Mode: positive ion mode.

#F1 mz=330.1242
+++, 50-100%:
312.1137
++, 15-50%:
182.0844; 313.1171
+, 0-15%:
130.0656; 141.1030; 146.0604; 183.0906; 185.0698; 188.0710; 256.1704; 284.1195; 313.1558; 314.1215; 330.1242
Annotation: C20H16N3O2+; most likely C20H15N3O2 as [M+H]+. No structure assigned. Estimated probability 0.88. Observed at 9.4 min.
Peak formulas, by exact mass: 182.0844 C12H10N2+•; 188.0710 C11H10NO2+; 312.1137 C20H14N3O+; 330.1242 C20H16N3O2+ (precursor)
Possible structures for C20H15N3O2 [M+H]+ (probability): OC1=Nc2ccccc2C1(O)Cc1nccc2c1[nH]c1ccccc12 (in silico): 0.05; Oc1[nH]c(-c2c[nH]c3ccccc23)cc1C1=c2ccccc2=NC1O: 0.05; not listed: 0.90

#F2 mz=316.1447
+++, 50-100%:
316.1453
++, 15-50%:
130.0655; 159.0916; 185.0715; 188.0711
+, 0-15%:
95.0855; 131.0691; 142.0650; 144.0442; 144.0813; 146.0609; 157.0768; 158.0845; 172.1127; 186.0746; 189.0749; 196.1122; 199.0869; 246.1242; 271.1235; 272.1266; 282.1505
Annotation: C20H18N3O+; most likely C20H17N3O as [M+H]+. No structure assigned. Estimated probability 0.78. Observed at 9.3 min.
Peak formulas, by exact mass: 95.0855 C7H11+; 130.0655 C9H8N+; 142.0650 C10H8N+; 144.0442 C9H6NO+; 144.0813 C10H10N+; 146.0609 C9H8NO+; 157.0768 C10H9N2+; 159.0916 C10H11N2+; 172.1127 C12H14N+; 185.0715 C11H9N2O+; 196.1122 C14H14N+; 199.0869 C12H11N2O+; 271.1235 C19H15N2+; 316.1453 C20H18N3O+ (precursor)

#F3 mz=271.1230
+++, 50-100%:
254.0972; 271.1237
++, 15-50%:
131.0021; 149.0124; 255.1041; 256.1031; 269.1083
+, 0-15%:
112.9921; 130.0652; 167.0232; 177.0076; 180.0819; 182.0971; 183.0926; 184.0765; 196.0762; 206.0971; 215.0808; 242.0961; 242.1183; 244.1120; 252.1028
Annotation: Tentative composition C19H15N2+. Estimated probability 0.83. Observed at 9.5 min.
Peak formulas, by exact mass: 130.0652 C9H8N+; 180.0819 C13H10N+; 182.0971 C13H12N+; 183.0926 C12H11N2+; 206.0971 C15H12N+; 242.0961 C18H12N+; 244.1120 C18H14N+; 254.0972 C19H12N+; 255.1041 C19H13N+•; 271.1237 C19H15N2+ (precursor)
Possible structures for C19H14N2 [M+H]+ (probability): 2-[(E)-2-(1H-indol-3-yl)ethenyl]quinoline, C(=Cc1c[nH]c2ccccc12)c1ccc2ccccc2n1: 0.15; not listed: 0.85

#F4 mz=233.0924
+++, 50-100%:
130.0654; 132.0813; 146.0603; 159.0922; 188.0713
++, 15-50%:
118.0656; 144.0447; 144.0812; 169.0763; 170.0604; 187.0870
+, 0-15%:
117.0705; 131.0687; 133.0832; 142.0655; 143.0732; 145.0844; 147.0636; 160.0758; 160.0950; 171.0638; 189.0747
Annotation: Tentatively O=CNC(Cc1c[nH]c2ccccc12)C(=O)O (C12H12N2O3, [M+H]+). Class: Carboxylic acids and derivatives. Estimated probability 0.53. Observed at 9.7 min.
Peak formulas, by exact mass: 118.0656 C8H8N+; 130.0654 C9H8N+; 132.0813 C9H10N+; 142.0655 C10H8N+; 144.0447 C9H6NO+; 144.0812 C10H10N+; 146.0603 C9H8NO+; 159.0922 C10H11N2+; 160.0758 C10H10NO+; 169.0763 C11H9N2+; 170.0604 C11H8NO+; 187.0870 C11H11N2O+; 188.0713 C11H10NO2+
Possible structures for C12H12N2O3 [M+H]+ (probability): O=CNC(Cc1c[nH]c2ccccc12)C(=O)O: 0.53; not listed: 0.47

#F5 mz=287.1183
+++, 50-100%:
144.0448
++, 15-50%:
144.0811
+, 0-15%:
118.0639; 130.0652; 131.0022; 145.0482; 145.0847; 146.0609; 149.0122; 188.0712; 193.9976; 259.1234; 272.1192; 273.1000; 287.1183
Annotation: Tentative composition C19H15N2O+. Estimated probability 0.59. Observed at 10.5 min.
Peak formulas, by exact mass: 130.0652 C9H8N+; 144.0448 C9H6NO+; 144.0811 C10H10N+; 146.0609 C9H8NO+; 259.1234 C18H15N2+; 287.1183 C19H15N2O+ (precursor)
Possible structures for C19H14N2O [M+H]+ (probability): 1,3-bis(1H-indol-3-yl)prop-2-en-1-one, O=C(C=Cc1c[nH]c2ccccc12)c1c[nH]c2ccccc12: 0.21; not listed: 0.79

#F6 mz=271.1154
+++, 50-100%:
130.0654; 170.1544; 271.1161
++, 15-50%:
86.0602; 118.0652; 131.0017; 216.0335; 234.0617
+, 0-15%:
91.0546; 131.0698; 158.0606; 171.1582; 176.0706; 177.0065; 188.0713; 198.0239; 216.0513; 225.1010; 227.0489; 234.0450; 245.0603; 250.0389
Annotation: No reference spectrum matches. No formula scored well. Fragments with one fitting formula: 130.0654 C9H8N+, 118.0652 C8H8N+, 91.0546 C7H7+, 86.0602 C4H8NO+. Commonly read as 130.0654 (indole methylene), though other structures fit. Observed at 9.9 min.

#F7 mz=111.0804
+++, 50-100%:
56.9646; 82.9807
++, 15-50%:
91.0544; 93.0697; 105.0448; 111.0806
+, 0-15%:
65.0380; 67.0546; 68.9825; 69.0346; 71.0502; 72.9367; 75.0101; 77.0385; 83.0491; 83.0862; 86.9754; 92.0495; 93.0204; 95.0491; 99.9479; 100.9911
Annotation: C7H11O+; most likely C7H10O as [M+H]+. No structure assigned. Much of the strong signal is not assigned to this ion. Observed at 9.1 min.

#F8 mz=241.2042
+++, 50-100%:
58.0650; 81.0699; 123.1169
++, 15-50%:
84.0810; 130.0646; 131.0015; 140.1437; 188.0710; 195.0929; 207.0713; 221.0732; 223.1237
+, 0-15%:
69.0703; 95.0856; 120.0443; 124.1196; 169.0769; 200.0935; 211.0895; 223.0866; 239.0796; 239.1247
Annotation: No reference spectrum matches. No formula scored well. Fragments with one fitting formula: 140.1437 C9H18N+, 84.0810 C5H10N+, 58.0650 C3H8N+. Commonly read as 84.0810 (lysine or pipecolate immonium), though other structures fit. Observed at 10.5 min.

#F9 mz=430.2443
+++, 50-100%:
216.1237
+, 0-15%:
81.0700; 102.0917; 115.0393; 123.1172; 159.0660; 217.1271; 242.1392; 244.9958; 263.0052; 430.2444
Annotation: Likely COC(=O)CCC(=O)OCCN1C(C)(C)CC(OC(=O)CCC(=O)OC)CC1(C)C (C21H35NO8, [M+H]+). Class: Carboxylic acids and derivatives. Estimated probability 0.77. Observed at 9.6 min.
Peak formulas, by exact mass: 123.1172 C9H15+; 159.0660 C7H11O4+ from *CCOC(=O)CCC(=O)OC; 216.1237 C10H18NO4+; 242.1392 C12H20NO4+; 430.2444 C21H36NO8+ (precursor)
Possible structures for C21H35NO8 [M+H]+ (probability): COC(=O)CCC(=O)OCCN1C(C)(C)CC(OC(=O)CCC(=O)OC)CC1(C)C: 0.77; not listed: 0.23

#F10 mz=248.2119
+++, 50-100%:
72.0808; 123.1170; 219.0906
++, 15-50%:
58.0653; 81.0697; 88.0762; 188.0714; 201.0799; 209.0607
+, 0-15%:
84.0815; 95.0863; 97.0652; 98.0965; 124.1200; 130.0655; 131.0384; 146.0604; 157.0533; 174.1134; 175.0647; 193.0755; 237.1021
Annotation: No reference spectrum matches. No formula scored well. Fragments with one fitting formula: 123.1170 C9H15+, 98.0965 C6H12N+, 95.0863 C7H11+, 84.0815 C5H10N+, 81.0697 C6H9+, 72.0808 C4H10N+, 58.0653 C3H8N+. Observed at 10.4 min.

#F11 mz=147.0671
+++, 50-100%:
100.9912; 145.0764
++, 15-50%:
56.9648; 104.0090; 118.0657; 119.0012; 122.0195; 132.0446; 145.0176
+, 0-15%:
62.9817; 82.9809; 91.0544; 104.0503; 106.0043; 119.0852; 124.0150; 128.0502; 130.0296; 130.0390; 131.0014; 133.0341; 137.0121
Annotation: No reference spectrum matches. No formula scored well. Fragments with one fitting formula: 118.0657 C8H8N+, 104.0503 C7H6N+, 91.0544 C7H7+. Observed at 10.4 min.

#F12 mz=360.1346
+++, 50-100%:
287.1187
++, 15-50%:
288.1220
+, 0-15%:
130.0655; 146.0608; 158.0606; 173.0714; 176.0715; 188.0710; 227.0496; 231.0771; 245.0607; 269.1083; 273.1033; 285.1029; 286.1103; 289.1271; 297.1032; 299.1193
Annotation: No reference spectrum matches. Ranked ion formulas (unconfirmed): C21H18N3O3+ (88% of fragment height). If right, neutral C21H17N3O3, [M+H]+. Assuming C21H18N3O3+: fragment formulas: 287.1187 C19H15N2O+, 285.1029 C19H13N2O+, 273.1033 C18H13N2O+, 269.1083 C19H13N2+, 188.0710 C11H10NO2+, 158.0606 C10H8NO+, 130.0655 C9H8N+. Mass differences fit C2H5NO2 to 285.1029. Observed at 9.8 min.

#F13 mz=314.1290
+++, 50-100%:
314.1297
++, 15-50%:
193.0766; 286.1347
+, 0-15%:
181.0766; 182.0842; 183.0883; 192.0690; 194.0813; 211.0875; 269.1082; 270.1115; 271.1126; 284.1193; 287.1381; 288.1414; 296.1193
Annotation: C20H16N3O+; most likely C20H15N3O as [M+H]+. No structure assigned. Estimated probability 0.84. Observed at 10.0 min.
Peak formulas, by exact mass: 181.0766 C12H9N2+; 182.0842 C12H10N2+•; 193.0766 C13H9N2+; 269.1082 C19H13N2+; 284.1193 C19H14N3+; 286.1347 C19H16N3+; 296.1193 C20H14N3+; 314.1297 C20H16N3O+ (precursor)
Possible structures for C20H15N3O [M+H]+ (probability): O=CNc1ccccc1C1=Nc2ccccc2Nc2ccccc21 (in silico): 0.15; not listed: 0.85

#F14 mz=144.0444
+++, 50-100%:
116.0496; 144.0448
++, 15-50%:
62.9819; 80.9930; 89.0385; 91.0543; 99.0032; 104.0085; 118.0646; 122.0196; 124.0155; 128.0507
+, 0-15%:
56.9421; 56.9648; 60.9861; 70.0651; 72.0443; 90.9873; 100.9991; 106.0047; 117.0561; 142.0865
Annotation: Ion formula C9H6NO+; adduct and structure open. Observed at 9.3 min.

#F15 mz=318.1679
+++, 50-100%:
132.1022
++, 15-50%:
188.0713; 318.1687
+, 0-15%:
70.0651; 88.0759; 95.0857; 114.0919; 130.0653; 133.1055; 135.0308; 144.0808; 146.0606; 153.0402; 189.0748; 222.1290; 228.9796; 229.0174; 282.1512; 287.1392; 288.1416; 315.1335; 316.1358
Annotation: C16H25NNaO4+; most likely C16H25NO4 as [M+Na]+. No structure assigned. Class: Benzene and substituted derivatives. This ion alone may not settle the call. Estimated probability 0.84. Observed at 10.1 min.
Peak formulas, by exact mass: 114.0919 C6H12NO+; 130.0653 C9H8N+; 132.1022 C6H14NO2+; 146.0606 C9H8NO+; 222.1290 C16H16N+; 318.1687 C16H25NNaO4+ (precursor)

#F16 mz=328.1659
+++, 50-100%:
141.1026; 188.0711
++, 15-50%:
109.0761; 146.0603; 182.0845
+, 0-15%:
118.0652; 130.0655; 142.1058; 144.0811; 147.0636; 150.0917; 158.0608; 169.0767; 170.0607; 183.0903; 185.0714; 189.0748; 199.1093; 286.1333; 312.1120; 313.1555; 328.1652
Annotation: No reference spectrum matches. Ranked ion formulas (unconfirmed): C18H22N3O3+ (81% of fragment height). If right, neutral C18H21N3O3, [M+H]+. Assuming C18H22N3O3+: fragment formulas: 188.0711 C11H10NO2+, 169.0767 C11H9N2+, 146.0603 C9H8NO+, 144.0811 C10H10N+, 141.1026 C7H13N2O+, 130.0655 C9H8N+, 118.0652 C8H8N+, 109.0761 C6H9N2+. Observed at 9.2 min.

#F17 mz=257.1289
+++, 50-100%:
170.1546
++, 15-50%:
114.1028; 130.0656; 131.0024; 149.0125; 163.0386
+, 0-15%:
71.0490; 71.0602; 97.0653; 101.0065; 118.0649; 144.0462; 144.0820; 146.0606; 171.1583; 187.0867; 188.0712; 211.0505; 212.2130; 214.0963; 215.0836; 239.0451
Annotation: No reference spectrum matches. No formula scored well. Fragments with one fitting formula: 130.0656 C9H8N+, 118.0649 C8H8N+, 114.1028 C5H12N3+, 97.0653 C6H9O+, 71.0602 C3H7N2+. Commonly read as 130.0656 (indole methylene), though other structures fit. Observed at 9.6 min.

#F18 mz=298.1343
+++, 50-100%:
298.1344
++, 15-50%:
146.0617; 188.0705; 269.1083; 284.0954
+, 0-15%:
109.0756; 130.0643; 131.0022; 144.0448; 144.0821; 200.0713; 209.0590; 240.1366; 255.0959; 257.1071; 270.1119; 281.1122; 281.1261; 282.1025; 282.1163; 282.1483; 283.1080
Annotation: Tentative composition C20H16N3+. This ion alone may not settle the call. Observed at 9.3 min.

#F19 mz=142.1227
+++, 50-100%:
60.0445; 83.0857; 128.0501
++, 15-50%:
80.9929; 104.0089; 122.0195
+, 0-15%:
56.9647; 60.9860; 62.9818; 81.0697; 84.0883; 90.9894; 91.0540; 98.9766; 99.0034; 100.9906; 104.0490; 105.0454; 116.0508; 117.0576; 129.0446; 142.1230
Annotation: C8H16NO+; most likely C8H15NO as [M+H]+. No structure assigned. Estimated probability 0.73. Observed at 10.3 min.
Peak formulas, by exact mass: 60.0445 C2H6NO+; 81.0697 C6H9+; 83.0857 C6H11+; 142.1230 C8H16NO+ (precursor)
Possible structures for C8H15NO [M+H]+ (probability): N-Cyclohexylacetamide, CC(=O)NC1CCCCC1: 0.14; not listed: 0.86

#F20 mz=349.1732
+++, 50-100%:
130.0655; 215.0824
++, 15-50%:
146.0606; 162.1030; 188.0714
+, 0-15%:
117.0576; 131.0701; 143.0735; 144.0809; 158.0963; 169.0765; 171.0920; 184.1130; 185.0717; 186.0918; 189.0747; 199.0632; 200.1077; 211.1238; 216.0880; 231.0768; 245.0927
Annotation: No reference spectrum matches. No formula scored well. Fragments with one fitting formula: 171.0920 C11H11N2+, 144.0809 C10H10N+, 130.0655 C9H8N+. Commonly read as 130.0655 (indole methylene), though other structures fit. Observed at 9.5 min.

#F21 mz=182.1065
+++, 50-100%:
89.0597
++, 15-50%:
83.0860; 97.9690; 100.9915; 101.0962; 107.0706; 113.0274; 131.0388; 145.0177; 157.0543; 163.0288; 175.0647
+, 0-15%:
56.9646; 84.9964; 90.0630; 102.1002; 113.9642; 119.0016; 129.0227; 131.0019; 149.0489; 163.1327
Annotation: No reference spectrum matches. No formula scored well. Fragments with one fitting formula: 101.0962 C6H13O+. Observed at 10.4 min.

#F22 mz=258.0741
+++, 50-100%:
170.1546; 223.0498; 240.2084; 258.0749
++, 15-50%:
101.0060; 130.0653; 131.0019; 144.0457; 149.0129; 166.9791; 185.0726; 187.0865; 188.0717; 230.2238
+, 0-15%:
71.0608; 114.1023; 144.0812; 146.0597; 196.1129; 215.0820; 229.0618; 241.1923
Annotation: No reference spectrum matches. No formula scored well. Fragments with one fitting formula: 144.0812 C10H10N+, 130.0653 C9H8N+, 114.1023 C5H12N3+, 71.0608 C3H7N2+. Commonly read as 130.0653 (indole methylene), though other structures fit. Observed at 9.6 min.

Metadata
MS platform: maXis
Preparation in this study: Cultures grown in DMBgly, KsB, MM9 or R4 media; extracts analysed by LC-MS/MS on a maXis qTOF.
Run type: medium control
Medium: DMBgly
Study: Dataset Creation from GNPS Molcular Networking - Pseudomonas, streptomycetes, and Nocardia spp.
